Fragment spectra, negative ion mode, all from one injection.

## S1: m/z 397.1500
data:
  67.0189: 48  # C4H3O-
  93.0346: 243  # C6H5O-
  111.0451: 46  # C6H7O2-
  137.0243: 41  # C7H5O3-
  155.0349: 48  # C7H7O4-
  173.0453: 1000  # C7H9O5-
  174.0489: 41
  179.1076: 90  # C11H15O2-
  191.0560: 119  # C7H11O6-
  397.1500: 82  # C19H25O9- (precursor)
Best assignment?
Best ion formula, uncertain: C19H25O9-. (p = 0.51). Collision energy 27.5.

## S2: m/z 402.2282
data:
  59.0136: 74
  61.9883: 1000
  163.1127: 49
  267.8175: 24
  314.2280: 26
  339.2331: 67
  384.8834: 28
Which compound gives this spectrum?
Candidate ion formulas, none certain: C23H32NO5- 0.81. If C23H32NO5-: fragments: 163.1127 C11H15O-, 59.0136 C2H3O2-. Collision energy 27.5.

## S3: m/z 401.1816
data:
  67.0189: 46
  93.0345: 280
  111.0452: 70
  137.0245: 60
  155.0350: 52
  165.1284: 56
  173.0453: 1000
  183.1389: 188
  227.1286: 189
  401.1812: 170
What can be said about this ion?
Low-mass fragments fit 137.0245 C7H5O3-, 111.0452 C6H7O2-, 93.0345 C6H5O-. Commonly read as 93.0345 (phenolate), though other structures fit. Collision energy 27.5.

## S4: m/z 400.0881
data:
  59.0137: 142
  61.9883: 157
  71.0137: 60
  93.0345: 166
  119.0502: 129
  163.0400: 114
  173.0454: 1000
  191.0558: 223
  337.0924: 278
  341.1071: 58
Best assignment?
Low-mass fragments fit 119.0502 C8H7O-, 93.0345 C6H5O-, 71.0137 C3H3O2-, 59.0137 C2H3O2-. Commonly read as 93.0345 (phenolate), though other structures fit. Collision energy 27.5.

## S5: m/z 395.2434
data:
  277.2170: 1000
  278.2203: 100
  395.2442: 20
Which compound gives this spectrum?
Best ion formula, uncertain: C22H35O6-. Collision energy 27.5.

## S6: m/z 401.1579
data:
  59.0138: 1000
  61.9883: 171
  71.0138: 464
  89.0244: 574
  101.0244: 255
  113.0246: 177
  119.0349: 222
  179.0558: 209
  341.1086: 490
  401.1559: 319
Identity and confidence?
Low-mass fragments fit 113.0246 C5H5O3-, 101.0244 C4H5O3-, 89.0244 C3H5O3-, 71.0138 C3H3O2-, 59.0138 C2H3O2-. Commonly read as 113.0246 (hexuronic acid or hexose fragment), 89.0244 (lactate), though other structures fit. Collision energy 27.5.

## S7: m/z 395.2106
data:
  59.0138: 25
  79.9574: 24
  96.9601: 1000  # HO4S-
  395.2104: 454  # C18H35O7S- (precursor)
Best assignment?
Likely formula C18H36O7S ([M-H]-, ion C18H35O7S-). (p = 0.71). Collision energy 27.5.
Ranked candidates for C18H36O7S [M-H]-: 0.06 9-hydroxy-10-sulfooxyoctadecanoic acid, CCCCCCCCC(OS(=O)(=O)O)C(O)CCCCCCCC(=O)O; 0.05 10-hydroxy-9-sulfooxyoctadecanoic acid, CCCCCCCCC(O)C(CCCCCCCC(=O)O)OS(=O)(=O)O; 0.04 FA 18:0+2O+SO4, CCCCCCCCC(O)C(O)CCCCCCCC(=O)OS(=O)(=O)O; 0.85 none of these

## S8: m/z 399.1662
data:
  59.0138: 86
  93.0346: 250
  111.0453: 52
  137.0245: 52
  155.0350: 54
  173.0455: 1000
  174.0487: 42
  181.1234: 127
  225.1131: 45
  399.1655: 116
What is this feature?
Low-mass fragments fit 137.0245 C7H5O3-, 111.0453 C6H7O2-, 93.0346 C6H5O-, 59.0138 C2H3O2-. Commonly read as 93.0346 (phenolate), though other structures fit. Collision energy 27.5.

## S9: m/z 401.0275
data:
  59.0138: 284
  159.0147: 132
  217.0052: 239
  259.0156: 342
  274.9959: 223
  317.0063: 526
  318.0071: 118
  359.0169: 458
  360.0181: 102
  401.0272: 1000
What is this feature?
Candidate ion formulas, none certain: C18H13N2O5S2- 0.46. Precursor loses C2H2O to 359.0169. Low-mass fragments fit 59.0138 C2H3O2-. Collision energy 27.5.

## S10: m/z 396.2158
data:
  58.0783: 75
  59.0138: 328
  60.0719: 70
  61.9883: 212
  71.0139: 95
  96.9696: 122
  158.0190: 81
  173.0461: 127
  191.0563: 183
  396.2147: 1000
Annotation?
Candidate ion formulas, none certain: C17H35NO7P- 0.85. If C17H35NO7P-: fragments: 96.9696 H2O4P-, 71.0139 C3H3O2-, 59.0138 C2H3O2-. Collision energy 27.5.

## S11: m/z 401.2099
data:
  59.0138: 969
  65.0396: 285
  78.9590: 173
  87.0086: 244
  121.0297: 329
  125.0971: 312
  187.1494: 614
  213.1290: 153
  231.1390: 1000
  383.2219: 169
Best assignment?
Low-mass fragments fit 125.0971 C8H13O-, 87.0086 C3H3O3-, 65.0396 C5H5-, 59.0138 C2H3O2-. Collision energy 27.5.

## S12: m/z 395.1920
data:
  59.0137: 240  # C2H3O2-
  71.0138: 340  # C3H3O2-
  73.0294: 142  # C3H5O2-
  83.0138: 89  # C4H3O2-
  85.0295: 199  # C4H5O2-
  101.0244: 381  # C4H5O3-
  113.0245: 146  # C5H5O3-
  161.0454: 165  # C6H9O5-
  263.1497: 1000
  395.1919: 149  # C17H31O10- (precursor)
Which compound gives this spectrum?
Likely formula C17H32O10 ([M-H]-, ion C17H31O10-). (p = 0.99). Collision energy 27.5.

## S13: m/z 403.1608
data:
  59.0139: 175  # C2H3O2-
  87.0089: 239  # C3H3O3-
  93.0345: 105  # C6H5O-
  173.0456: 153  # C7H9O5-
  211.1338: 1000  # C12H19O3- (C6H8O7 lost)
  213.1502: 173  # C12H21O3- (C6H6O7 lost)
  241.1449: 349  # C13H21O4- (C5H6O6 lost)
  251.1296: 345  # C14H19O4- (C4H8O6 lost)
  253.1436: 83
  305.1388: 83
Annotation?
Best ion formula, uncertain: C18H27O10-. (p = 0.80). Collision energy 27.5.

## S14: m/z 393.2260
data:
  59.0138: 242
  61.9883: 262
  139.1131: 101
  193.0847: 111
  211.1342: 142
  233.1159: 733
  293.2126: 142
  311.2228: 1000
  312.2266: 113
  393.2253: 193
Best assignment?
Low-mass fragments fit 139.1131 C9H15O-, 59.0138 C2H3O2-. Collision energy 27.5.

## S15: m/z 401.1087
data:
  59.0138: 162  # C2H3O2-
  87.0087: 466  # C3H3O3-
  163.0401: 164  # C9H7O3-
  179.0710: 275  # C10H11O3-
  265.0716: 533  # C13H13O6- (C4H8O5 lost)
  277.0718: 250  # C14H13O6- (C3H8O5 lost)
  295.0821: 632
  341.1088: 161
  355.1034: 164
  401.1087: 1000  # C17H21O11- (precursor)
Best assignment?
The ion is C17H21O11-. (p = 0.98). Collision energy 27.5.

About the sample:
Organism listed for the study: Broussonetia papyrifera
MS platform: Q Exactive
Study: Reference metabolome of Broussonetia papyrifera, several tissues, redundant spectra removed
